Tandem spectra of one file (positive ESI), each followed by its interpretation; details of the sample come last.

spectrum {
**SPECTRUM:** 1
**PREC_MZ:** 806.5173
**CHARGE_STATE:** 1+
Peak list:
106.053;38.7
184.072;100.0 C9H12O4+•
239.235;31.4
239.269;21.2
350.730;22.4
364.211;12.5 C20H30NO5+
413.857;32.3
474.272;29.8 C23H40NO9+
521.153;33.8
575.476;18.1
589.480;55.0 C37H65O5+
590.429;60.4 C31H60NO9+
590.486;42.5
591.487;14.2
604.492;17.9 C37H66NO5+
616.805;39.9
620.366;6.8
621.514;49.3
622.508;12.5 C38H71O4P+•
625.661;14.1
708.475;11.3 C40H69O8P+•
755.352;25.6
763.540;16.5
774.487;28.1 C40H73NO11P+ loss of CH4O
806.522;38.0 C41H77NO12P+ precursor
}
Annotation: Tentative composition C41H77NO12P+. Estimated probability 0.57. Eluted at 15.2 min.

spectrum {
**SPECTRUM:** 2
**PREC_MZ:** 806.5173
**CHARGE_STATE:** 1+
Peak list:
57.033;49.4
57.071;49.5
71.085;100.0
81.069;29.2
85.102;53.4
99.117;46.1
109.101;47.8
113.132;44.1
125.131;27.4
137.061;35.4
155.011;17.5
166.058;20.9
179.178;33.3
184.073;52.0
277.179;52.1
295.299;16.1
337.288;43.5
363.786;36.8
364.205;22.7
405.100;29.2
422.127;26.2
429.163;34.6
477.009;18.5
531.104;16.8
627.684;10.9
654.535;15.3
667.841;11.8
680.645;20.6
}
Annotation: Small ions: 113.132 C8H17+, 109.101 C8H13+, 99.117 C7H15+, 85.102 C6H13+, 71.085 C5H11+. Eluted at 15.2 min.

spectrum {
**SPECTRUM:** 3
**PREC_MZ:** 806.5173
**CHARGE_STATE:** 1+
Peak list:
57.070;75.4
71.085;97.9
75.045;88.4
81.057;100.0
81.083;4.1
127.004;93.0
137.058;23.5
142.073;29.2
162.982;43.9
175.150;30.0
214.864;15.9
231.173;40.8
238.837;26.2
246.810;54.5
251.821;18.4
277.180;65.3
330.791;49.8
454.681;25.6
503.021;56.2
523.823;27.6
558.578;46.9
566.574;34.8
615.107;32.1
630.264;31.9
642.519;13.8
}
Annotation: Small ions: 75.045 C3H7O2+, 71.085 C5H11+, 57.070 C4H9+. Eluted at 15.2 min.

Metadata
Species: Tunicata
Acquired on: 6545 Q-TOF LC/MS
Preparation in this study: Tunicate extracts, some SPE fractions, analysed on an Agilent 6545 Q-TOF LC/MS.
Material: tunicate
Method: Agilent 6545 Q-TOF LC/MS
Data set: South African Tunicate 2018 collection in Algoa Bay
